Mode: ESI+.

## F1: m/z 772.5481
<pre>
{86.096, 0.054} [C5H12N+]
{95.067, 0.035}
{95.085, 0.033}
{119.086, 0.048} [C9H11+]
{184.052, 0.050}
{184.073, 1.000} [C5H15NO4P+]
{200.833, 0.026}
{339.291, 0.035}
{448.793, 0.026}
{455.173, 0.032}
{477.243, 0.029}
{631.496, 0.089}
</pre>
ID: Probably PC 34:3;O, C42H78NO9P, as [M+H]+. The spectrum may be mixed. Elutes at 5.7 min. Energy setting: 30.

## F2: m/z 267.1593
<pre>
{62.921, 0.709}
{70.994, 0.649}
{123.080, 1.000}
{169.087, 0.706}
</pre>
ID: Composition C15H23O4+; not identified further. A better scan would help confirm this. Elutes at 5.7 min. Energy setting: 30.

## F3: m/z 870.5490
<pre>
{184.073, 1.000} [C5H15NO4P+]
{620.393, 0.064} [C31H59NO9P+]
{687.499, 0.022}
</pre>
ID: Best ion formula, uncertain: C46H81NO12P+. A better scan would help confirm this. Elutes at 5.7 min. Energy setting: 30.
Chance of each structure for C46H81NO12P [M+H]+: 0.09 CCCCCC(O)C=CC1C(=O)CC(O)C1CCCCCCC(=O)OC(COC(=O)CCCCCCCCc1oc(CCC)c(C)c1C)COP(=O)(O)OCC[N+](C)(C)C; 0.05 CCCCCC(O)C=CC1C(=O)CC(O)C1CCCCCCC(=O)OCC(COP(=O)(O)OCC[N+](C)(C)C)OC(=O)CCCCCCCCc1oc(CCC)c(C)c1C; 0.86 something else

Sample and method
Sample origin: Caenorhabditis elegans
Instrument: Thermo Orbitrap ID-X Tribrid
Sample: medium: NGM plates with OP50, 51 mM NaCl; material: whole worms (day 1 adults); method: positive mode lipidomics, C18; time: day 1 adult; genotype: wild type; sample source: C.Elegans tissue
Data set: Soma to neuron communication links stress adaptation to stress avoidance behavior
